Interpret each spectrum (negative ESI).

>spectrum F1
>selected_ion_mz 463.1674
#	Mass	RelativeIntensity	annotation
1	146.0468	999	C5H8NO4-
2	128.0348	802	C5H6NO3-
3	463.1729	384	precursor
4	243.0619	370	C9H11N2O6-
5	343.1183	210
6	78.9581	189
7	102.0572	136	C4H8NO2-
8	113.0364	136	C4H5N2O2-
9	196.0680	136
10	323.0234	136
11	214.0851	109
12	241.0049	109
13	334.1230	109
14	96.9694	81
15	211.0021	81
16	145.0686	54
17	182.0477	54
18	197.0510	54
The ion is C17H27N4O11-. A better scan would help confirm this. Elutes at 7.7 min.

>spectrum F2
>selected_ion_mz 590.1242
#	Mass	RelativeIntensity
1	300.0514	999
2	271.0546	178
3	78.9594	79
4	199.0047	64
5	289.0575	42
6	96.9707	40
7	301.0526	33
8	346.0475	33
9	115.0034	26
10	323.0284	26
Unassigned. Elutes at 7.7 min.

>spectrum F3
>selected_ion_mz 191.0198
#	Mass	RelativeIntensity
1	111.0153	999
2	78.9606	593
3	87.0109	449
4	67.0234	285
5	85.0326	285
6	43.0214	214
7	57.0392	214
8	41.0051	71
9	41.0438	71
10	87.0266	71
C6H7O7-; most likely C6H8O7 as [M-H]-. No structure assigned. Some main peaks are unassigned, so the spectrum may be mixed. Elutes at 7.7 min.

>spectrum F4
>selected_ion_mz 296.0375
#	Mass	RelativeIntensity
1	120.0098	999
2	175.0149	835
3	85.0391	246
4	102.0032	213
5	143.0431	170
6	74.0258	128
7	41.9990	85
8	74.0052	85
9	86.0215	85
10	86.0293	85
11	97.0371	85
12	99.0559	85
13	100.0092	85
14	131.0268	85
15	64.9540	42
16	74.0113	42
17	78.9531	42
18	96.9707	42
Fragments with one fitting formula: 74.0258 C2H4NO2-. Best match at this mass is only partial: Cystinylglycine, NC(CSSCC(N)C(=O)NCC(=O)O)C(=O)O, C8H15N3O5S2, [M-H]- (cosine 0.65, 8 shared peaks). Elutes at 7.7 min.

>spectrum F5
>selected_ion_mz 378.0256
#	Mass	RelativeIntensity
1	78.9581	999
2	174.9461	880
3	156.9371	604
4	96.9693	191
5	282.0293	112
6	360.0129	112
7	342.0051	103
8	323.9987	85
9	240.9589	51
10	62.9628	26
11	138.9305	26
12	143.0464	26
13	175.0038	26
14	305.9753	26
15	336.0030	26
Likely inorganic or metal-containing ion. Elutes at 7.7 min.

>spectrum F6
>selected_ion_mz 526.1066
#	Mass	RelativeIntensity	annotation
1	526.1050	999	precursor
2	323.0308	232
3	348.0865	66
4	483.0993	66	C17H20N6O9P-
5	300.0464	53
6	414.0733	53
7	111.0182	40
8	78.9556	27
9	96.9679	27
10	192.9950	27
11	211.0020	27
12	229.0055	27
13	282.0387	27
14	296.0777	27
15	306.0712	27
16	346.0682	27
17	414.0961	27
18	524.1055	27
Tentative composition C18H21N7O10P-. This ion alone may not settle the call. Elutes at 7.7 min.

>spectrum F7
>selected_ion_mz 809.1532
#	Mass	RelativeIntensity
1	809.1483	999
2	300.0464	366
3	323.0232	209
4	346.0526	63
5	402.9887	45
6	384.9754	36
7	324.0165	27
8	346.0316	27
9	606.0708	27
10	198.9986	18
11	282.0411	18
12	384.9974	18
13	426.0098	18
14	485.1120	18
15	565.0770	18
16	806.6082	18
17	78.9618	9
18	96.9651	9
Tentative composition C25H39N4O22P2-. Elutes at 7.7 min.
Chance of each structure: UDP-N-acetylmuramoyl-alanine, CC(=O)NC1C(OP(=O)(O)OP(=O)(O)OCC2OC(n3ccc(=O)[nH]c3=O)C(O)C2O)OC(CO)C(O)C1OC(C)C(=O)NC(C)C(=O)O as [M+CH3COO]- (0.21); CC(=O)NC1C(OC2C(O)C(CO)OC(OP(=O)(O)OP(=O)(O)OCC3OC(n4ccc(=O)[nH]c4=O)C(O)C3O)C2NC(C)=O)OC(CO)C(O)C1O as [M-H]- (0.19); CC(=O)NC1C(OC2C(CO)OC(OP(=O)(O)OP(=O)(O)OCC3OC(n4ccc(=O)[nH]c4=O)C(O)C3O)C(NC(C)=O)C2O)OC(CO)C(O)C1O as [M-H]- (0.07); not listed (0.53)

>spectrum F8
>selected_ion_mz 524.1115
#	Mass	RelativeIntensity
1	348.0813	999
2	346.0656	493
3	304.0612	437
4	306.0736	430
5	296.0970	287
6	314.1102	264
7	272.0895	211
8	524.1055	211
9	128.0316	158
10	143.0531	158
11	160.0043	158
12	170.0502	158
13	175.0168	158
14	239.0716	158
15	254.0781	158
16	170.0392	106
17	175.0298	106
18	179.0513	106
Neutral losses: C6H8O6 to 348.0813. Elutes at 7.7 min.

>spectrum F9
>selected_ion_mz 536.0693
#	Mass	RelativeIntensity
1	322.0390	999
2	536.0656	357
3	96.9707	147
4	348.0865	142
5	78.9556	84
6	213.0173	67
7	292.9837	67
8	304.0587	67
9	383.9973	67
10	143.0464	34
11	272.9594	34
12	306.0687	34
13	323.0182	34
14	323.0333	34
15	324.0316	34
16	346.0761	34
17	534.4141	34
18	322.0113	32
C14H24N3O15P2-; most likely C14H25N3O15P2 as [M-H]-. No structure assigned. Elutes at 7.7 min.

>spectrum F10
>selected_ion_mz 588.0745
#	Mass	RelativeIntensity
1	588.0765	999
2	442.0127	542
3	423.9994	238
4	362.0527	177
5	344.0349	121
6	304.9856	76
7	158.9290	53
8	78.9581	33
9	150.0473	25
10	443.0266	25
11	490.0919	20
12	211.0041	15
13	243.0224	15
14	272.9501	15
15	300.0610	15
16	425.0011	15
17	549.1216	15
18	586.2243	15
[M-H]- of C16H25N5O15P2; probably GDP-L-fucose, CC1OC(OP(=O)(O)OP(=O)(O)OCC2OC(n3cnc4c(=O)[nH]c(N)nc43)C(O)C2O)C(O)C(O)C1O or a near isomer. Elutes at 7.7 min.

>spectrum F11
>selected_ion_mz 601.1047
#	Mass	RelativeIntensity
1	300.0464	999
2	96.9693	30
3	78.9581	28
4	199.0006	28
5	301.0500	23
The ion is C16H31N2O18P2-. Elutes at 7.7 min.

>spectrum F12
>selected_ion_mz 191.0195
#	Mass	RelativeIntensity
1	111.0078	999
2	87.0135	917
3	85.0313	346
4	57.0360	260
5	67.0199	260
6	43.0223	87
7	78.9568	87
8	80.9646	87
The ion is C6H7O7-. A better scan would help confirm this. Elutes at 7.7 min.

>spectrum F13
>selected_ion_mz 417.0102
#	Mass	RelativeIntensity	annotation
1	78.9581	999	O3P-
2	96.9707	344	H2O4P-
3	111.0226	105
4	168.9909	105	C3H6O6P-
5	285.0175	105
6	304.9929	105
7	305.0174	105
8	110.9841	70	CH4O4P-
9	190.9507	70
10	192.9813	70
11	211.0020	70	C5H8O7P-
12	304.9757	70
13	319.0227	70
14	59.0118	35
15	100.0401	35
16	128.0331	35
17	132.0211	35
18	164.0284	35
Tentative composition C10H15N2O12P2-. Elutes at 7.7 min.
Chance of each structure for C10H16N2O12P2 [M-H]-: COP(=O)(O)OP(=O)(O)OCC1OC(n2ccc(=O)[nH]c2=O)C(O)C1O (0.15); COc1nc(=O)ccn1C1OC(COP(=O)(O)OP(=O)(O)O)C(O)C1O (0.10); COP(=O)(O)OC1C(COP(=O)(O)O)OC(n2ccc(=O)[nH]c2=O)C1O (0.05); Cn1c(=O)ccn(C2OC(COP(=O)(O)OP(=O)(O)O)C(O)C2O)c1=O (0.05); CC1(O)C(O)C(COP(=O)(O)OP(=O)(O)O)OC1n1ccc(=O)[nH]c1=O (0.04); not listed (0.61)

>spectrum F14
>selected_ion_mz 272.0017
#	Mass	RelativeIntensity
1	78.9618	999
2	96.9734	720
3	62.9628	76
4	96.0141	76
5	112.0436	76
Tentative composition C6H11NO7PS-. A better scan would help confirm this. Some main peaks are unassigned, so the spectrum may be mixed. Elutes at 7.7 min.

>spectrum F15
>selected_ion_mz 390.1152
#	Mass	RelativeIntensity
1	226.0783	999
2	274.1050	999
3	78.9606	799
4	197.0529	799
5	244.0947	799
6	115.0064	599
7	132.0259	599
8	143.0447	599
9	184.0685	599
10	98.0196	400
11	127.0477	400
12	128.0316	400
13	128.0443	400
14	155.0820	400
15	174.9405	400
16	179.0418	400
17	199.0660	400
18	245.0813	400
Tentative composition C14H20N3O10-. Elutes at 7.7 min.

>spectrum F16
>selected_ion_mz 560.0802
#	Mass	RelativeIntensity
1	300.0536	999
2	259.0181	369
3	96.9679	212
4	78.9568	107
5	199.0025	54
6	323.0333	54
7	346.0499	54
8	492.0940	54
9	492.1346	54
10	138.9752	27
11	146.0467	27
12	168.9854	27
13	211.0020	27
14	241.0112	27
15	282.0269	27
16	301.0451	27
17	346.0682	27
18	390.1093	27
Tentative formulas, best first: C21H23NO15P- 0.27. Elutes at 7.7 min.

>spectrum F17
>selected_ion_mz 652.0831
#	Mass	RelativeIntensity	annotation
1	652.0794	999	precursor
2	96.9721	417
3	323.0282	220
4	300.0390	123
5	554.0948	123
6	408.0025	98
7	346.0420	74
8	540.0582	74
9	572.0997	74
10	78.9581	49	O3P-
11	211.0020	49
12	259.0135	49
13	259.0271	49
14	328.0352	49
15	328.0607	49
16	384.9781	49
17	634.0605	49
18	634.0852	49
Tentative composition C19H24N7O15P2-. Elutes at 7.7 min.

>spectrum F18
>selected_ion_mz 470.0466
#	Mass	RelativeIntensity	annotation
1	300.0416	999
2	78.9568	551
3	168.9891	283
4	96.9707	187	H2O4P-
5	198.9987	62
6	282.0411	51
7	301.0428	39
8	150.9799	24
Tentative composition C12H18N5O11P2-. This ion alone may not settle the call. Elutes at 7.7 min.

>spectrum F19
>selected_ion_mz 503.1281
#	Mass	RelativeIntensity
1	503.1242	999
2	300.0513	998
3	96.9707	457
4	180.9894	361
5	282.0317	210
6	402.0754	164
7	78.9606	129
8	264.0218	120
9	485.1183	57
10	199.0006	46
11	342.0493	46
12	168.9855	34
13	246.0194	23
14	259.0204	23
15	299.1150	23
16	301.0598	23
C16H28N2O14P-; most likely C16H29N2O14P as [M-H]-. No structure assigned. Elutes at 7.7 min.

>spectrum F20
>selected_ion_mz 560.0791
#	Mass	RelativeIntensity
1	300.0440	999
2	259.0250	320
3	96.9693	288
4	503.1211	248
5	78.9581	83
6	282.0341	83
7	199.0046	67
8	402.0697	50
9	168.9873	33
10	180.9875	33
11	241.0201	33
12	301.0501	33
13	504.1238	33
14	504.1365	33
Tentative formulas, best first: C21H23NO15P- 0.27. Elutes at 7.7 min.

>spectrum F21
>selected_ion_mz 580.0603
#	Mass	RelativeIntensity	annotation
1	338.9897	999
2	96.9707	388	H2O4P-
3	241.0070	317
4	580.0591	268	precursor
5	338.0331	178
6	563.0281	178	C15H21N2O17P2-
7	78.9593	107	O3P-
8	320.0326	107
9	321.0162	107
10	323.0157	107
11	562.0450	107	C15H22N3O16P2-
12	158.9220	71
13	259.0227	71
14	273.0314	71
15	300.0538	71
16	320.9759	71
17	405.1071	71
18	562.0717	71
Tentative composition C15H24N3O17P2-. Elutes at 7.7 min.

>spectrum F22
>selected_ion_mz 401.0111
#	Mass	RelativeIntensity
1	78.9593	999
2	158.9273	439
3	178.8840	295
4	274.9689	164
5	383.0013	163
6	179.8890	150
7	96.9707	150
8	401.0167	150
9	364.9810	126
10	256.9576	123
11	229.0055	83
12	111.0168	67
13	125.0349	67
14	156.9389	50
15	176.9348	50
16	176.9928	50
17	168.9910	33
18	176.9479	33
Likely inorganic or metal-containing ion. Elutes at 7.7 min.

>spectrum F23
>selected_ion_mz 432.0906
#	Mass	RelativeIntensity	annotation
1	211.0041	999
2	300.0489	944	C8H15NO9P-
3	96.9679	721
4	78.9581	520	O3P-
5	432.0929	417	precursor
6	158.9220	312
7	382.9958	312
8	111.0182	208
9	180.9894	208	C4H6O6P-
10	229.0034	208
11	256.9689	208	C5H6O10P-
12	264.0241	208
13	282.0317	208
14	331.0402	208
15	414.0705	208
16	179.8720	104
17	179.8890	104
18	186.0833	104
C13H23NO13P-; most likely C13H24NO13P as [M-H]-. No structure assigned. A better scan would help confirm this. Elutes at 7.7 min.

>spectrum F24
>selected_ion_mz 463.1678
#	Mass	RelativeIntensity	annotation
1	343.1287	999
2	243.0575	523
3	128.0332	389
4	146.0416	311
5	210.9939	311
6	323.0157	311
7	113.0364	233	C4H5N2O2-
8	78.9556	155
9	96.9666	155
10	145.0635	155
11	196.0719	155	C8H10N3O3-
12	211.0041	155
13	214.0830	155	C8H12N3O4-
14	241.0135	155
15	280.0224	155
16	301.0452	155	C14H9N2O6-
17	302.0383	155
18	102.0543	78
The ion is C17H27N4O11-. A better scan would help confirm this. Elutes at 7.7 min.

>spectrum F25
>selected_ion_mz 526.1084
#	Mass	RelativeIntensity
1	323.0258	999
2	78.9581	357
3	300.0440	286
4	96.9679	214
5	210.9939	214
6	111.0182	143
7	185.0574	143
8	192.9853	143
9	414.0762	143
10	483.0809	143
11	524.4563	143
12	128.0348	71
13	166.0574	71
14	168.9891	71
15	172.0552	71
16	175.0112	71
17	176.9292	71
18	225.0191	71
Neutral losses: C8H13NO5 to 323.0258. Fragments with one fitting formula: 128.0348 C5H6NO3-. Elutes at 7.7 min.

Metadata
Source: Homo sapiens
MS platform: ABI Sciex 6600 TripleTOF
Sample: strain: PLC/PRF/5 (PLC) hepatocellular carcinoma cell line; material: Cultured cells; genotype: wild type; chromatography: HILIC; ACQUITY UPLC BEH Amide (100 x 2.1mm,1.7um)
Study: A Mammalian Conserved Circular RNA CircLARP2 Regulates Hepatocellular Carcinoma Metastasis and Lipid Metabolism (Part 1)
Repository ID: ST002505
